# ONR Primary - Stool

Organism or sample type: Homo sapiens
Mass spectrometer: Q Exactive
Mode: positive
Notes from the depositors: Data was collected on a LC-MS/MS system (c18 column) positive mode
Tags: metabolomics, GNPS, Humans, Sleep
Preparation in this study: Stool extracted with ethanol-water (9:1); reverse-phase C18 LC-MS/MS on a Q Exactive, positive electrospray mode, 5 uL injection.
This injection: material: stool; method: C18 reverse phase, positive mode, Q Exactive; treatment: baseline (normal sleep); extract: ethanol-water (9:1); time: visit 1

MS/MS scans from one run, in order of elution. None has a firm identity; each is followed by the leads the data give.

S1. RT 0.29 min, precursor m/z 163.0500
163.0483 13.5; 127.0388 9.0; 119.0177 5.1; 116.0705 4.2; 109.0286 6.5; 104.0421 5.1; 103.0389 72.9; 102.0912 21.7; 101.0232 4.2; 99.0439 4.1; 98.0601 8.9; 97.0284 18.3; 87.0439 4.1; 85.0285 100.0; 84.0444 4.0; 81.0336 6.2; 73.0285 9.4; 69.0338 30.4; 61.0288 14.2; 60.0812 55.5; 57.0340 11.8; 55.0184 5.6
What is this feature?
Ion C8H7N2O2+, likely [M+H]+ of C8H6N2O2; structure open.

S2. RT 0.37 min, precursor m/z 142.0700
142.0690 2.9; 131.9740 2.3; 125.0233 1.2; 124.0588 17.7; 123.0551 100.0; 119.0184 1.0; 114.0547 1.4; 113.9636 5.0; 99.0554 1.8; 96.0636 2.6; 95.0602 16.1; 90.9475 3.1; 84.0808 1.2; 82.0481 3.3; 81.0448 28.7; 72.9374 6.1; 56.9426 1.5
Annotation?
Not annotated.

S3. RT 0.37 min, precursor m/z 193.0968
193.0965 50.9 <C10H13N2O2+ precursor>; 188.9241 41.0; 174.9911 4.7; 162.0548 5.6 <C9H8NO2+ (loss of CH5N)>; 151.0863 41.7 <C8H11N2O+ (loss of C2H2O)>; 148.0760 5.8 <C9H10NO+ (loss of CH3NO)>; 135.0439 100.0 <C8H7O2+ (loss of C2H6N2)>; 134.0602 7.4 <C8H8NO+ (loss of C2H5NO)>; 121.0647 4.9 <C8H9O+ (loss of C2H4N2O)>; 109.0281 5.0 <C6H5O2+ (loss of C4H8N2)>; 108.0808 9.4 <C7H10N+ (loss of C3H3NO2)>; 107.0495 5.2 <C7H7O+ (loss of C3H6N2O)>; 58.0657 23.4 <C3H8N+ (loss of C7H5NO2)>
Identity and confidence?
Ion C10H13N2O2+, likely [M+H]+ of C10H12N2O2; structure open. (p = 0.84)

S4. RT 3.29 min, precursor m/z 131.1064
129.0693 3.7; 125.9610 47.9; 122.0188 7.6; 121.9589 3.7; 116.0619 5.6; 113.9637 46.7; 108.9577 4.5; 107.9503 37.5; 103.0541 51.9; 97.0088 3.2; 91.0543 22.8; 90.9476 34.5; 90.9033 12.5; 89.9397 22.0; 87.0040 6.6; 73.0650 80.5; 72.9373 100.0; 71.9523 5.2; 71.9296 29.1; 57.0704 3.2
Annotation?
Ion C7H15O2+, likely [M+H]+ of C7H14O2; structure open. Some main peaks are unassigned, so the spectrum may be mixed.

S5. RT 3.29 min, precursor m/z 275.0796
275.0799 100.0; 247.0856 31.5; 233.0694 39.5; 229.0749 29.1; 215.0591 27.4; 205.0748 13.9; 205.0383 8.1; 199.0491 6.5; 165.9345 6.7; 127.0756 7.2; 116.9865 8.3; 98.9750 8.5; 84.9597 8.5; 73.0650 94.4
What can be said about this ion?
Likely calcium adduct ion: CaC10H19O6+. (p = 0.63)

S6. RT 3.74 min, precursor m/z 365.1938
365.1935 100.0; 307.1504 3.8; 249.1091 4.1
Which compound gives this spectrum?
Best ion formula, uncertain: C20H29O6+. A better scan would help confirm this.

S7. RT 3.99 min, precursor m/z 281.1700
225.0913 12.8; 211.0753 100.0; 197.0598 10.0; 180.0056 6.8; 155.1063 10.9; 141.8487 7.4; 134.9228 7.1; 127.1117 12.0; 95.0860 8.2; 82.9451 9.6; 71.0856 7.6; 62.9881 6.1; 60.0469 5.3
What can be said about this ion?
Fragments with one fitting formula: 155.1063 C9H15O2+, 127.1117 C8H15O+, 95.0860 C7H11+, 71.0856 C5H11+.

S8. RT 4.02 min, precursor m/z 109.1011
109.1011 72.4 <C8H13+ precursor>; 96.0092 13.5; 91.0542 5.6; 90.9479 3.1; 87.0040 100.0; 86.0063 2.8; 81.0700 49.3 <C6H9+ (loss of C2H4)>; 81.0335 5.2; 79.0543 31.4 <C6H7+ (loss of C2H6)>; 77.9988 3.9; 72.9372 4.6; 68.9898 2.1; 67.0545 71.2 <C5H7+ (loss of C3H6)>; 65.0389 3.9; 55.0546 4.1 <C4H7+ (loss of C4H6)>; 54.8963 2.1; 53.0390 2.7
Annotation?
Composition C8H13+; not identified further. (p = 1.00)
